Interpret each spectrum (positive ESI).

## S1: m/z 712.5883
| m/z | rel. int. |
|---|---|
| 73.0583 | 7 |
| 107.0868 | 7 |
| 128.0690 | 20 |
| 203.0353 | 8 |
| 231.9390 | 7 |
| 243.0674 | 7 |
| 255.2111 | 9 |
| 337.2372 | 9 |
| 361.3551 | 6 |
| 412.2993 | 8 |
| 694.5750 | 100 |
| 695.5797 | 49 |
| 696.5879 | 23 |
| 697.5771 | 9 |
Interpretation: Tentative composition C45H78NO5+. Eluted at 776 s.

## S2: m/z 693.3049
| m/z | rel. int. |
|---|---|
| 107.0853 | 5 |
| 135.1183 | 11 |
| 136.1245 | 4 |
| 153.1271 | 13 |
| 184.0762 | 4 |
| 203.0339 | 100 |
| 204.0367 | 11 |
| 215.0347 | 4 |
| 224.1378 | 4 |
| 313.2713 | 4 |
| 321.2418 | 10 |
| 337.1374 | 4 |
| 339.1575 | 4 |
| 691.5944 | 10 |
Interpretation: Tentative composition C42H45O9+. This ion alone may not settle the call. Eluted at 802 s.
Assigned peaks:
- m/z 215.0347 C12H7O4+
- m/z 203.0339 C11H7O4+
- m/z 153.1271 C10H17O+
- m/z 135.1183 C10H15+
- m/z 107.0853 C8H11+

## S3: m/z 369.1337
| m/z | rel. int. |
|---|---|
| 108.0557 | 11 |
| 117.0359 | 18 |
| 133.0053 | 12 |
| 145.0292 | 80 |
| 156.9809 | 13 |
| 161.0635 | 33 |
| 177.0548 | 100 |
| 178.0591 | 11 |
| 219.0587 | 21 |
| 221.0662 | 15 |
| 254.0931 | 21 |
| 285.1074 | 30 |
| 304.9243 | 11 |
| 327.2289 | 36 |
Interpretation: Likely formula C21H20O6 ([M+H]+, ion C21H21O6+). Much of the strong signal is not assigned to this ion. Eluted at 725 s.

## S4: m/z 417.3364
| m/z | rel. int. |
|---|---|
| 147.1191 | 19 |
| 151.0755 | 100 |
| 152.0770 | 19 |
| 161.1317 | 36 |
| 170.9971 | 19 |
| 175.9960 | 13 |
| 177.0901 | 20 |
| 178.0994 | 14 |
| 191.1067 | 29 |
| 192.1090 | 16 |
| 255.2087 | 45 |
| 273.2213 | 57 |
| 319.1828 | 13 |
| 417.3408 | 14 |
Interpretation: Composition C27H45O3+; not identified further. Eluted at 767 s.

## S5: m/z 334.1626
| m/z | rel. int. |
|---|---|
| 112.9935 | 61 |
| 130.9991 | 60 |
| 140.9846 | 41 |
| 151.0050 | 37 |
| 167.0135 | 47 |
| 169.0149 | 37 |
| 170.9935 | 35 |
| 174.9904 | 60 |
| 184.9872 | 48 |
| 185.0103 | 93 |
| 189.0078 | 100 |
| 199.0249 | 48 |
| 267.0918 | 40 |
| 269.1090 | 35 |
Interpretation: No formula scored well. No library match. Eluted at 724 s.

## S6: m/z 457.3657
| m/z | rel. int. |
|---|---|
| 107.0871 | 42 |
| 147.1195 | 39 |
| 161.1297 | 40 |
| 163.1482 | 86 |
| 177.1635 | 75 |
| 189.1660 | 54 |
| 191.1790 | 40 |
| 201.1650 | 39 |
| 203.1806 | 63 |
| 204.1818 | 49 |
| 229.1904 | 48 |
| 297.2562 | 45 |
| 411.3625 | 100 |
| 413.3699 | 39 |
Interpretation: Precursor loses CH2O2 to 411.3625. Ranked ion formulas (unconfirmed): C25H49N2O5+ (64% of fragment height). If right, neutral C25H48N2O5, [M+H]+. Assuming C25H49N2O5+: assigned ions: 411.3625 C24H47N2O3+, 297.2562 C17H33N2O2+, 203.1806 C15H23+, 201.1650 C15H21+, 189.1660 C14H21+, 177.1635 C13H21+, 163.1482 C12H19+, 161.1297 C7H17N2O2+, 107.0871 C8H11+. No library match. Eluted at 696 s.

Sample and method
Organism or sample type: Homo sapiens
Mass spectrometer: maXis
Study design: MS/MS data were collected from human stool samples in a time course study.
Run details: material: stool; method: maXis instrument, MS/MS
Dataset: Human Stool Study from Human Stool
Tags: Human, Time Course, Stool
Repository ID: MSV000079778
